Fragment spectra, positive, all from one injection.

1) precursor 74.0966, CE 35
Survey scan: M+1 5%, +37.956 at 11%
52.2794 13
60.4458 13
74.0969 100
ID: The ion is C4H12N+. This scan alone may not settle the call. It comes off at 1200 s.

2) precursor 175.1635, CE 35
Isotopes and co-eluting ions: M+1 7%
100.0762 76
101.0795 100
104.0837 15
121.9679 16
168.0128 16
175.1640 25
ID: The ion is C8H20N3O+. What was isolated is the M+1 isotope of that ion. It comes off at 1203 s.

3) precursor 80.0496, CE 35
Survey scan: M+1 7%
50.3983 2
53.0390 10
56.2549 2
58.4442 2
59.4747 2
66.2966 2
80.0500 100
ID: The ion is C5H6N+. This scan alone may not settle the call. It comes off at 1203 s.

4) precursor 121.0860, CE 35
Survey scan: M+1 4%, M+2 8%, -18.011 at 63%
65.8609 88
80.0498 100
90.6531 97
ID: Best ion formula, uncertain: C5H13O3+. This scan alone may not settle the call. Some main peaks are unassigned, so the spectrum may be mixed. It comes off at 1204 s.

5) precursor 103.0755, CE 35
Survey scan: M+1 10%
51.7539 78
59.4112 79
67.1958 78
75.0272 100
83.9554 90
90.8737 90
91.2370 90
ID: Likely formula C5H10O2 ([M+H]+, ion C5H11O2+). Some main peaks are unassigned, so the spectrum may be mixed. It comes off at 1204 s.

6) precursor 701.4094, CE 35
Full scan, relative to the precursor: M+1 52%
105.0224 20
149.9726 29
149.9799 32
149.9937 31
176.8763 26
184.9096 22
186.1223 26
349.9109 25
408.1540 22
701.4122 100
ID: Best ion formula, uncertain: C42H63KO4P+. Another ion of the same compound would help confirm this. Some main peaks are unassigned, so the spectrum may be mixed. It comes off at 1204 s.

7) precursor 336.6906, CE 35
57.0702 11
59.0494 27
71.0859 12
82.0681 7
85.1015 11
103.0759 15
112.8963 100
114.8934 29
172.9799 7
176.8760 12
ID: Likely inorganic or metal-containing ion. It comes off at 1205 s.

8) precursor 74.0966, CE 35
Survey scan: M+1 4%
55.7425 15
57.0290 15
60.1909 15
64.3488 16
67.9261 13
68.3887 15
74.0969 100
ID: The ion is C4H12N+. This scan alone may not settle the call. It comes off at 1206 s.

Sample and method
Organism: Vibrio cholerae
MS platform: Thermo Fusion Orbitrap
Study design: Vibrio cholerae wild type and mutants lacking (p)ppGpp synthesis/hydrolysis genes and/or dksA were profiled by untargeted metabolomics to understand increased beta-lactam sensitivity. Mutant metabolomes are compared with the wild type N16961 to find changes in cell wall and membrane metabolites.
Sample: strain: N16961 background; material: bacterial cells; method: hilic pos; sample source: Bacterial origin; factor: mutanat
Dataset: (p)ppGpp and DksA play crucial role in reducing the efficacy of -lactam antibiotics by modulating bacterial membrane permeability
